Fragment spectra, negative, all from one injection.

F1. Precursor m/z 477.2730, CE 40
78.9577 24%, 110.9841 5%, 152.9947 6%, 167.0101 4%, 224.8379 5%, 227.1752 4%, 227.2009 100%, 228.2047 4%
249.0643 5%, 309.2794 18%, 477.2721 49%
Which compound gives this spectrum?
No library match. Tentative formulas, best first: C22H42N2O7P-, score 0.10. Elutes at 502 s.

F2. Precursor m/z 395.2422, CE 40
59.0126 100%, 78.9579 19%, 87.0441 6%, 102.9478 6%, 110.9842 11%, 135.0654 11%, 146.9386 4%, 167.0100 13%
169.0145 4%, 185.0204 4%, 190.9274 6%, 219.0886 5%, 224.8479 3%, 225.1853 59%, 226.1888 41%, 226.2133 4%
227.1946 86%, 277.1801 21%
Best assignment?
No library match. No confident formula. The spectrum may be mixed. Elutes at 503 s.

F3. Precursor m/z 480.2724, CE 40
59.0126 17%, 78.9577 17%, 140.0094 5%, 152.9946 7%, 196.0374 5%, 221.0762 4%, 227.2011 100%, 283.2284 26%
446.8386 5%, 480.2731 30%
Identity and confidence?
C22H43NO8P-; most likely C22H44NO8P as [M-H]-. No structure assigned. Likely class: Glycerophospholipids. Elutes at 500 s.
Assigned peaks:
59.0126 = C2H3O2-
78.9577 = O3P-
152.9946 = C3H6O5P-
196.0374 = C5H11NO5P-
227.2011 = C14H27O2-
283.2284 = C20H29N-•
480.2731 = C22H43NO8P- precursor

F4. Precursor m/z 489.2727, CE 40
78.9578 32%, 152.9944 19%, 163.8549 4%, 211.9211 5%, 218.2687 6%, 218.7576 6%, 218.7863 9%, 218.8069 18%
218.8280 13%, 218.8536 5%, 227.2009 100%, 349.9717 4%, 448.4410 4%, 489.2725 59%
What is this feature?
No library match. Tentative formulas, best first: C21H47O8P2-, score 0.14. Elutes at 507 s.

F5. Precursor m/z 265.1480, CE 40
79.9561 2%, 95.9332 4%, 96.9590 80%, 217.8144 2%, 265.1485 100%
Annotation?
C12H25O4S-; most likely C12H26O4S as [M-H]-. No structure assigned. Likely class: Organic sulfuric acids and derivatives. Elutes at 492 s.
Assigned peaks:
96.9590 = HO4S-
265.1485 = C12H25O4S- precursor
Candidates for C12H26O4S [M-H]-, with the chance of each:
dodecan-5-yl hydrogen sulfate, CCCCCCCC(CCCC)OS(=O)(=O)O (9%)
dodecan-6-yl hydrogen sulfate, CCCCCCC(CCCCC)OS(=O)(=O)O (7%)
Dodecyl sulfate, CCCCCCCCCCCCOS(=O)(=O)O (6%)
4-methylundecyl hydrogen sulfate, CCCCCCCC(C)CCCOS(=O)(=O)O (5%)
7-methylundecyl hydrogen sulfate, CCCCC(C)CCCCCCOS(=O)(=O)O (5%)
none of these (68%)

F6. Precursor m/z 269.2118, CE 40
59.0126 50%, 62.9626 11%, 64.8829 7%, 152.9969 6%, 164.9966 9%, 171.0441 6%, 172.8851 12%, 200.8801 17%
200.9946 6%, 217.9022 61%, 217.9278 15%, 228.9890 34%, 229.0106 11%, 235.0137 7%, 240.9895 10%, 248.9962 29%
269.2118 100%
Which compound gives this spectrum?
Ion formula C16H29O3-; adduct and structure open. May be an in-source fragment. Elutes at 500 s.

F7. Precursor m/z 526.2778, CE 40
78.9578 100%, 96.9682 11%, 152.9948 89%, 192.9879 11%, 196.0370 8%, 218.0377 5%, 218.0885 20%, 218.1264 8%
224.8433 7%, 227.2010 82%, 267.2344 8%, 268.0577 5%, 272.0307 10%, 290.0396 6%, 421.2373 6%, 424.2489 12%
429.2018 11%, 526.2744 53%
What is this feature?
Ion formula probably C23H45NO10P-. Likely class: Glycerophospholipids. Elutes at 503 s.
Assigned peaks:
78.9578 = O3P-
96.9682 = H2O4P-
152.9948 = C3H6O5P-
196.0370 = C5H11NO5P-
227.2010 = C14H27O2-
268.0577 = C8H15NO7P-
272.0307 = C10H11NO6P-
429.2018 = C21H34O7P- (C2H11NO3 lost)
526.2744 = C23H45NO10P- precursor

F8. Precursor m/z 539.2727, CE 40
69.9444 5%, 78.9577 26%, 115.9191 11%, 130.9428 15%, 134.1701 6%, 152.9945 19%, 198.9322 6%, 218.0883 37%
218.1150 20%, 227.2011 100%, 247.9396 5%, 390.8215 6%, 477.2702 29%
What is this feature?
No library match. Tentative formulas, best first: C23H44N2O10P-, score 0.08. Elutes at 503 s.

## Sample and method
Organism: Edwardsiella tarda
Mass spectrometer: Agilent 6470A
Medium: M9 minimal medium
Time: 5 h
Treatment: control (no arginine)
Material: Bacterial cells
Strain: ATCC 15947
Run details: sample source: Wild-type
Title: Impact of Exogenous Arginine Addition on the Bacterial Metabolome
